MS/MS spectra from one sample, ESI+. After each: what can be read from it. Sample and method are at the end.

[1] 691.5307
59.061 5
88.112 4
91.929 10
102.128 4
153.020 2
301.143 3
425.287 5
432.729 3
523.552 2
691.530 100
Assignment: Small ions: 102.128 C6H16N+, 88.112 C5H14N+, 59.061 C2H7N2+. No formula scored well. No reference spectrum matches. Retention time: 5.3 min.

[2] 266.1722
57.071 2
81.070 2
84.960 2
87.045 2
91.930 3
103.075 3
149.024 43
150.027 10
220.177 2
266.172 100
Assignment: Composition C13H25NNaO3+; not identified further. Another ion of the same compound would help confirm this. Retention time: 5.3 min.

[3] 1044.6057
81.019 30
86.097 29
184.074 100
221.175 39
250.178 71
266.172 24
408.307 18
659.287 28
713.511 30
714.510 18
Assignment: Small ions: 86.097 C5H12N+. No formula scored well. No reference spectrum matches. Retention time: 5.3 min.

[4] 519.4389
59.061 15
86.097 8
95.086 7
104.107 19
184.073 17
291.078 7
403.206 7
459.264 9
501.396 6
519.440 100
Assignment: Small ions: 104.107 C5H14NO+, 95.086 C7H11+, 86.097 C5H12N+, 59.061 C2H7N2+. Often a marker: 104.107 (choline); isomers are possible. No formula scored well. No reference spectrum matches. Retention time: 5.3 min.

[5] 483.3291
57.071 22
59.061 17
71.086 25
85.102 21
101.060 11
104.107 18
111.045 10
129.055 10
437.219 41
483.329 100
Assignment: Small ions: 104.107 C5H14NO+, 85.102 C6H13+, 71.086 C5H11+, 59.061 C2H7N2+, 57.071 C4H9+. Often a marker: 104.107 (choline); isomers are possible. No formula scored well. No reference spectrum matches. Retention time: 5.3 min.

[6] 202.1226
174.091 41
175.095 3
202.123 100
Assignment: Tentatively 6-ethoxy-2,4-dimethylquinoline, CCOc1ccc2nc(C)cc(C)c2c1 (C13H15NO, [M+H]+). Retention time: 5.3 min.
Possible structures for C13H15NO [M+H]+ (probability): 6-ethoxy-2,4-dimethylquinoline, CCOc1ccc2nc(C)cc(C)c2c1 (0.66); something else (0.34)
Peak assignments: m/z 202.123 C13H16NO+ precursor; m/z 174.091 C11H12NO+ (C2H4 lost)

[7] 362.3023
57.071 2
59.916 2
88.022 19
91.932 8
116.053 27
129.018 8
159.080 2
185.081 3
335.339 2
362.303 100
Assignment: Best ion formula, uncertain: C21H41NNaO2+. Another ion of the same compound would help confirm this. Retention time: 5.3 min.

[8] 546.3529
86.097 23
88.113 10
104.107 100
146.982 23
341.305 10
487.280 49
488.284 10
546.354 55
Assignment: Likely formula C26H54NO7P ([M+Na]+, ion C26H54NNaO7P+). Likely class: Glycerophospholipids. Retention time: 5.2 min.
Peak assignments: m/z 546.354 C26H54NNaO7P+ precursor; m/z 487.280 C23H45NaO7P+ (C3H9N lost); m/z 341.305 C21H41O3+; m/z 146.982 C2H5NaO4P+; m/z 104.107 C5H14NO+; m/z 88.113 C5H14N+; m/z 86.097 C5H12N+

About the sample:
Organism or sample type: Homo sapiens
MS platform: Q-Exactive
Study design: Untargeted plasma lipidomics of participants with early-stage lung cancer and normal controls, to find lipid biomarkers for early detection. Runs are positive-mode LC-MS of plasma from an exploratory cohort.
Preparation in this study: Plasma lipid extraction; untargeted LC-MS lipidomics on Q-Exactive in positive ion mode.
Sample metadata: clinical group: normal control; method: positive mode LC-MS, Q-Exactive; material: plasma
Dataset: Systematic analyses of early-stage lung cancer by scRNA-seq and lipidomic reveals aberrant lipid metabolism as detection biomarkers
